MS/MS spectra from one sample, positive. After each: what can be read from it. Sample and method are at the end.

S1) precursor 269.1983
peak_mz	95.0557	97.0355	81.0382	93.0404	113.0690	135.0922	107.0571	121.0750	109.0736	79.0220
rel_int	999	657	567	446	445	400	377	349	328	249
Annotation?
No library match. No confident formula. Fragments with one fitting formula: 135.0922 C8H11N2+. Retention 1.8 min.

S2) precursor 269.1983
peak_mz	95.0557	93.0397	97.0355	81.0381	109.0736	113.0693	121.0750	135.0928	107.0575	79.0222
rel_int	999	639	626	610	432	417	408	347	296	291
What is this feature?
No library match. No confident formula. Retention 1.8 min.

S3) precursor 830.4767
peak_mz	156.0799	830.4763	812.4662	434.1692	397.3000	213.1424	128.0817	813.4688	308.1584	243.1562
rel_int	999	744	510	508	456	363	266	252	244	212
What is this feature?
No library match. No confident formula. Mass differences fit H2O to 812.4662. Fragments with one fitting formula: 128.0817 C5H10N3O+. Retention 1.9 min.

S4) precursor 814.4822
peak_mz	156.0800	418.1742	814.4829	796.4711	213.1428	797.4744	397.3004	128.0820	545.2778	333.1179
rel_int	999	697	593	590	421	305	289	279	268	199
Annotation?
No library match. No confident formula. Mass differences fit H2O to 796.4711. Fragments with one fitting formula: 128.0820 C5H10N3O+. Retention 2.0 min.

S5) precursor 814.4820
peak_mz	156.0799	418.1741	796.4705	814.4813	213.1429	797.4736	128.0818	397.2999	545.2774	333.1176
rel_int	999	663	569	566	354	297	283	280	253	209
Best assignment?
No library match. No confident formula. Mass differences fit H2O to 796.4705. Fragments with one fitting formula: 128.0818 C5H10N3O+. Retention 2.0 min.

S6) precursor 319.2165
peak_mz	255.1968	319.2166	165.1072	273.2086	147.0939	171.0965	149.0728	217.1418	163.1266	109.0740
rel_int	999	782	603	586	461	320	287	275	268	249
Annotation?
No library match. No confident formula. Retention 2.1 min.

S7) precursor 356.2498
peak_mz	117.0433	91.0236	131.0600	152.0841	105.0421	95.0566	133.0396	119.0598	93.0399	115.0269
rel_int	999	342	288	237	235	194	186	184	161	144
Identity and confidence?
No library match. No confident formula. Fragments with one fitting formula: 131.0600 C8H7N2+, 119.0598 C7H7N2+. Retention 2.1 min.

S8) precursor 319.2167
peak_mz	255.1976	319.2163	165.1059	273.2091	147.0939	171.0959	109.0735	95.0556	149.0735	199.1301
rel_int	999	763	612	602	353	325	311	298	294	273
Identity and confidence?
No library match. No confident formula. Retention 2.1 min.

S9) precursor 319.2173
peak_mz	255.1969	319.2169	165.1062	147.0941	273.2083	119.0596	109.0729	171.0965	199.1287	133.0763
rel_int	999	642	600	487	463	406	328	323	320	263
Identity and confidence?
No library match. No confident formula. Fragments with one fitting formula: 133.0763 C8H9N2+. Retention 2.1 min.

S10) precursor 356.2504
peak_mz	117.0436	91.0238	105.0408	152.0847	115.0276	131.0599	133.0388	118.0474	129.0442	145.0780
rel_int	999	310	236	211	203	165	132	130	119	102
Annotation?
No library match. No confident formula. Fragments with one fitting formula: 131.0599 C8H7N2+, 129.0442 C8H5N2+. Retention 2.1 min.

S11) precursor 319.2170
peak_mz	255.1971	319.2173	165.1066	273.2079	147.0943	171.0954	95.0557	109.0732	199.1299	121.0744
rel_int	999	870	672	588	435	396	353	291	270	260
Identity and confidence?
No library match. No confident formula. Retention 2.2 min.

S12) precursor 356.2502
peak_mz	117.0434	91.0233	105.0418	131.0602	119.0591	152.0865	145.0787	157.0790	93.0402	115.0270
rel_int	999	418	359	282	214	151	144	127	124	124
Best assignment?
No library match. No confident formula. Fragments with one fitting formula: 131.0602 C8H7N2+. Retention 2.2 min.

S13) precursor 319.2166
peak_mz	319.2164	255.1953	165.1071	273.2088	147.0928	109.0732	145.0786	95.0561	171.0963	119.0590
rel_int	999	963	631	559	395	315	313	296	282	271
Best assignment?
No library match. No confident formula. Retention 2.2 min.

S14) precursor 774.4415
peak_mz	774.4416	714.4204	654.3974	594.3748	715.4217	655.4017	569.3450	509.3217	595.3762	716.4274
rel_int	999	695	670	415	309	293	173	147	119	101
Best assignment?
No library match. No confident formula. Mass differences fit C2H4O2 to 714.4204, C6H12O6 to 594.3748. Retention 2.2 min.

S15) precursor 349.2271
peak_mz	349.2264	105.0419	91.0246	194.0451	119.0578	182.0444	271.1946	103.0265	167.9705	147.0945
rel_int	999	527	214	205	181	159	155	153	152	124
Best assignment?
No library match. No confident formula. Retention 2.2 min.

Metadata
Species: Moorena bouillonii
Instrument: impact HD
Study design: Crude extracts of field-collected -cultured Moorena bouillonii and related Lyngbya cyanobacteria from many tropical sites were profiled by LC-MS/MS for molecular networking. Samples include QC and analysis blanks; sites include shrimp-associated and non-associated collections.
Latitude and longitude as deposited: 13.44 N, 144.64 E
Material: cyanobacterial biomass
Shrimp association: nonshrimp
Setting: Guam
Extract: dichloromethane-methanol (2:1)
Data set: Moorena bouillonii extracts
